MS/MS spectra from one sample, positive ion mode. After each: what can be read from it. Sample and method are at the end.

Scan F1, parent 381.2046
++++ (> 70 %): 313.144 [C19H21O4+]
+++ (30–70 %): 257.081 [C15H13O4+]
++ (10–30 %): 203.033 [C11H7O4+] 314.144
+ (≤ 10 %): 159.045 166.070 177.133 188.040 259.102 272.095 325.143 [C20H21O4+] 371.121 379.076 381.203 [C24H29O4+ precursor]
Result: Ion C24H29O4+, likely [M+H]+ of C24H28O4; structure open. This scan alone may not settle the call. Confidence 0.80. RT = 613 s.
Ranked candidates for C24H28O4 [M+H]+: 0.34 Ponfolin, C=CC(C)(C)Oc1c2c(c(C(C)(C)C=C)c3oc(=O)ccc13)OC(C)(C)C=C2; 0.04 Clausarin, C=CC(C)(C)c1cc2c(O)c3c(c(C(C)(C)C=C)c2oc1=O)OC(C)(C)C=C3; 0.62 none of these

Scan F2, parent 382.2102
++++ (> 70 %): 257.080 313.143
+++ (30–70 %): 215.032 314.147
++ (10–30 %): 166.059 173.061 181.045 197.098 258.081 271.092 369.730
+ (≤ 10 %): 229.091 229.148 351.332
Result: Ion formula probably C24H29O4+. The selected precursor is its M+1 isotope peak. RT = 621 s

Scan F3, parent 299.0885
++++ (> 70 %): 175.039 [C10H7O3+]
++ (10–30 %): 83.085 [C6H11+] 119.050 [C8H7O+] 147.043 [C9H7O2+] 198.069 231.097 287.075
+ (≤ 10 %): 90.063 111.081 [C7H11O+] 174.051 186.066 241.144 257.251 279.158
Result: Ion formula probably C15H16NaO5+. This scan alone may not settle the call. Confidence 0.69. RT = 602 s

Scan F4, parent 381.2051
++++ (> 70 %): 313.144 [C19H21O4+]
++ (10–30 %): 257.079 [C15H13O4+] 271.095 314.149
+ (≤ 10 %): 80.020 157.077 203.033 [C11H7O4+] 207.104 229.057 244.108 245.081 [C14H13O4+] 303.045 325.165
Result: Ion C24H29O4+, likely [M+H]+ of C24H28O4; structure open. This scan alone may not settle the call. Confidence 0.73. RT = 619 s

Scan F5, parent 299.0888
++++ (> 70 %): 175.040 [C10H7O3+]
+++ (30–70 %): 213.054 [C13H9O3+] 231.104
++ (10–30 %): 111.084 275.085
+ (≤ 10 %): 96.091 121.098 159.012 201.088 [C11H14NaO2+] 240.129 241.095 243.086 258.915 261.042
Result: Ion formula probably C15H16NaO5+. Confidence 0.57. RT = 594 s

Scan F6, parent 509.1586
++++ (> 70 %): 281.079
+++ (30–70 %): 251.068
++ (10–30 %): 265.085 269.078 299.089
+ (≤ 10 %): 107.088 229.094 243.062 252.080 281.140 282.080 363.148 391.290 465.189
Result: Candidate ion formulas, none certain: C23H29N2O9S+ 0.12. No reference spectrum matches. RT = 614 s

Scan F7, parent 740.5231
++++ (> 70 %): 306.278 [C20H36NO+]
+++ (30–70 %): 337.270
++ (10–30 %): 308.290
+ (≤ 10 %): 123.043 [C7H7O2+] 137.132 [C10H17+] 181.084 220.214 251.073 277.084 277.234 310.327 339.289 [C21H39O3+] 465.107 588.075
Result: Likely LNAPE 18:2/N-18:2, CCCCCC=CCC=CCCCCCCCC(=O)NCCOP(=O)(O)OCC(O)COC(=O)CCCCCCCC=CCC=CCCCCC or a close isomer (C41H74NO8P, [M+H]+). Likely class: Glycerophospholipids. Confidence 0.74. RT = 627 s.
Ranked candidates for C41H74NO8P [M+H]+: 0.21 LNAPE 18:2/N-18:2, CCCCCC=CCC=CCCCCCCCC(=O)NCCOP(=O)(O)OCC(O)COC(=O)CCCCCCCC=CCC=CCCCCC; 0.16 CCCCCC=CCC=CCCCCCCCC(=O)NCCOP(=O)(O)OCC(O)COC(=O)CCCCCCCC=CC=CCCCCCC; 0.63 none of these

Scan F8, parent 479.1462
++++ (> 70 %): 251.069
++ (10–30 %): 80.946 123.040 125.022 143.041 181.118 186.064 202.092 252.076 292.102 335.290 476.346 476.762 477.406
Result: Ion formula probably C28H24NaO6+. RT = 616 s

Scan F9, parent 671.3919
++++ (> 70 %): 349.142
++ (10–30 %): 343.225 345.249 [C16H33N4O4+] 350.148
+ (≤ 10 %): 125.060 [C7H9O2+] 137.039 257.072 280.955 339.249 [C16H31N6O2+] 344.235 408.179 409.210 470.003 669.464
Result: Ion C38H51N6O5+, likely [M+H]+ of C38H50N6O5; structure open. This scan alone may not settle the call. Confidence 0.70. RT = 623 s

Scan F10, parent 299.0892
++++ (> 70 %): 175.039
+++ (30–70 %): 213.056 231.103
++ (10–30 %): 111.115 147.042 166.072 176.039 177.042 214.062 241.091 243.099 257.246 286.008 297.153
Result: Ion formula probably C15H16NaO5+. RT = 601 s

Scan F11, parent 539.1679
++++ (> 70 %): 281.077 [C15H14NaO4+]
++ (10–30 %): 282.078
+ (≤ 10 %): 104.987 197.079 [C8H14NaO4+] 256.268 261.867 268.036 282.041 299.079 300.102 329.171 437.039 481.031 537.543
Result: Ion formula probably C30H28NaO8+. Confidence 0.57. RT = 595 s

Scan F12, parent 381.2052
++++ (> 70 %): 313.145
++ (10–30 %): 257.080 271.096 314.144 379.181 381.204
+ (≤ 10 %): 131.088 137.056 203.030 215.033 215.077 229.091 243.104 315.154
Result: Ion formula probably C24H29O4+. This scan alone may not settle the call. RT = 624 s

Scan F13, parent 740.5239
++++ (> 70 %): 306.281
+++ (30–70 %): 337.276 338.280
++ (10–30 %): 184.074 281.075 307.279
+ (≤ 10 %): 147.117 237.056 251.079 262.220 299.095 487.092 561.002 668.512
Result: Ion formula C41H75NO8P+; adduct and structure open. RT = 594 s

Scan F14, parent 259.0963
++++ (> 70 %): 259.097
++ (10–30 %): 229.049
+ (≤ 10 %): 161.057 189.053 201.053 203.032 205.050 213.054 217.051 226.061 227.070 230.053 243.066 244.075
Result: Precursor loses CH4O to 227.070, C2H6O to 213.054. Formula: undetermined. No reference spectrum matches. RT = 613 s

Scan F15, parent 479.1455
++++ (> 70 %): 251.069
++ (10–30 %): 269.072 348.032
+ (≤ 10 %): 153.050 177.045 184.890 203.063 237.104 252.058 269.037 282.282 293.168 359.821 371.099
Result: Ion formula probably C28H24NaO6+. This scan alone may not settle the call. Confidence 0.90. RT = 615 s

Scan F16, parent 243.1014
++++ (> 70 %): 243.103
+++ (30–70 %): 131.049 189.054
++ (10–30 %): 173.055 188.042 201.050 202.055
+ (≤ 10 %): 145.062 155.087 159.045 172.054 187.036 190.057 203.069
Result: Candidate ion formulas, none certain: C15H15O3+ 0.52. Assuming C15H15O3+: fragment formulas: 203.069 C12H11O3+, 189.054 C11H9O3+, 131.049 C9H7O+. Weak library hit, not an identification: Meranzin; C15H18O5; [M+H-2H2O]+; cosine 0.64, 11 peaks. RT = 595 s

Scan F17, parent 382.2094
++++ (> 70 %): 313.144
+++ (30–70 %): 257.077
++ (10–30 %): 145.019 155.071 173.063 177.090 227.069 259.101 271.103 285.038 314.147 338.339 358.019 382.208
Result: Ion formula probably C24H29O4+. The selected precursor is its M+1 isotope peak. RT = 619 s

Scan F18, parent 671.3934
++++ (> 70 %): 349.140 [C18H17N6O2+]
++ (10–30 %): 243.174 [C17H23O+] 345.241 350.141
+ (≤ 10 %): 81.029 85.099 184.890 239.244 296.785 327.131 346.242 367.150 378.124 535.361
Result: Ion formula probably C38H51N6O5+. Confidence 0.64. RT = 619 s

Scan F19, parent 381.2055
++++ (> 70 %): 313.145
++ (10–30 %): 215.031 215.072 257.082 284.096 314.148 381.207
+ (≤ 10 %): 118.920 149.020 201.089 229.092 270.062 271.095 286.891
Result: Ion formula probably C24H29O4+. This scan alone may not settle the call. RT = 614 s

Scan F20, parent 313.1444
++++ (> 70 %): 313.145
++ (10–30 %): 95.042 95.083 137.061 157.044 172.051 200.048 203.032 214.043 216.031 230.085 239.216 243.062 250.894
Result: Ion formula probably C19H21O4+. This scan alone may not settle the call. Much of the strong signal is not assigned to this ion. RT = 600 s

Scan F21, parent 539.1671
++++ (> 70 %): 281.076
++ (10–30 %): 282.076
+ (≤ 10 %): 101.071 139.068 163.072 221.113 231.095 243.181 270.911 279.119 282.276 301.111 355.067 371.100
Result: Ion formula C30H28NaO8+; adduct and structure open. This scan alone may not settle the call. RT = 624 s

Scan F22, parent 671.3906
++++ (> 70 %): 349.141 [C18H17N6O2+]
++ (10–30 %): 125.059 [C7H9O2+] 345.242 [C22H33O3+]
+ (≤ 10 %): 147.037 194.201 222.114 [C12H16NO3+] 247.134 [C15H19O3+] 273.079 288.969 344.219 [C16H30N3O5+] 350.149 [C20H20N3O3+] 375.241 522.848 545.470
Result: Ion C38H51N6O5+, likely [M+H]+ of C38H50N6O5; structure open. This scan alone may not settle the call. Confidence 0.70. RT = 626 s

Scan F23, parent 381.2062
++++ (> 70 %): 313.142 [C19H21O4+]
++ (10–30 %): 203.034 [C11H7O4+] 257.074 271.097 [C16H15O4+] 314.150 [C19H22O4+•]
+ (≤ 10 %): 137.055 145.100 200.906 215.073 227.098 245.081 [C14H13O4+] 281.075 338.342 379.317
Result: Ion formula probably C24H29O4+. Confidence 0.59. RT = 610 s.
Ranked candidates for C24H28O4 [M+H]+: 0.19 Ponfolin, C=CC(C)(C)Oc1c2c(c(C(C)(C)C=C)c3oc(=O)ccc13)OC(C)(C)C=C2; 0.81 none of these

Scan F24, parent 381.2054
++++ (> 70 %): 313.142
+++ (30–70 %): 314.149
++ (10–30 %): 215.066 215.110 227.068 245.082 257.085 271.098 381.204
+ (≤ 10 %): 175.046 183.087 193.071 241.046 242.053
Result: Ion formula C24H29O4+; adduct and structure open. This scan alone may not settle the call. RT = 611 s

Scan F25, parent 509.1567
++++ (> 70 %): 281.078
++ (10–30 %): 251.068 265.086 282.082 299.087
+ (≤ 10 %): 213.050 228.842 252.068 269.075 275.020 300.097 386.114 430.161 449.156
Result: Candidate ion formulas, none certain: C27H29N2O4S2+ 0.12. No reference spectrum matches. RT = 616 s

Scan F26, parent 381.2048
++++ (> 70 %): 313.142 [C19H21O4+]
+++ (30–70 %): 257.081 [C15H13O4+]
++ (10–30 %): 155.070 [C8H11O3+] 199.074 229.049 [C13H9O4+] 229.083 233.146 258.078 271.100 297.805 303.052 314.149 315.161 367.171
Result: Ion C24H29O4+, likely [M+H]+ of C24H28O4; structure open. This scan alone may not settle the call. Confidence 0.73. RT = 620 s

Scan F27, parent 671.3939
++++ (> 70 %): 349.140 [C18H17N6O2+]
++ (10–30 %): 229.088 [C17H11N+•] 243.167 345.238 350.144 367.147 [C29H19+]
+ (≤ 10 %): 120.991 123.044 [C7H7O2+] 160.061 [C6H10NO4+] 171.980 176.042 243.063 [C10H7N6O2+] 393.225 [C18H29N6O4+] 452.078
Result: Ion formula probably C38H51N6O5+. This scan alone may not settle the call. Confidence 0.72. RT = 621 s

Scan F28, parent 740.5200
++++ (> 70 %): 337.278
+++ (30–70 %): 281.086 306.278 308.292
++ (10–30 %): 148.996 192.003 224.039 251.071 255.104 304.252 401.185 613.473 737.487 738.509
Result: Ion formula probably C41H75NO8P+. RT = 626 s

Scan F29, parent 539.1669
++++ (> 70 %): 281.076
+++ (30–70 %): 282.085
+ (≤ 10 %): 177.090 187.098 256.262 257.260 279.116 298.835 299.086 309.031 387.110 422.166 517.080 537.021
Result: Ion formula C30H28NaO8+; adduct and structure open. RT = 593 s

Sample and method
Mass spectrometer: maXis 4G
Study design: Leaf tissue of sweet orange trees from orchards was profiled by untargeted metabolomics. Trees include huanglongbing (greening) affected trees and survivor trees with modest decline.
Method: maXis 4G LC-MS
Run type: blank
Project: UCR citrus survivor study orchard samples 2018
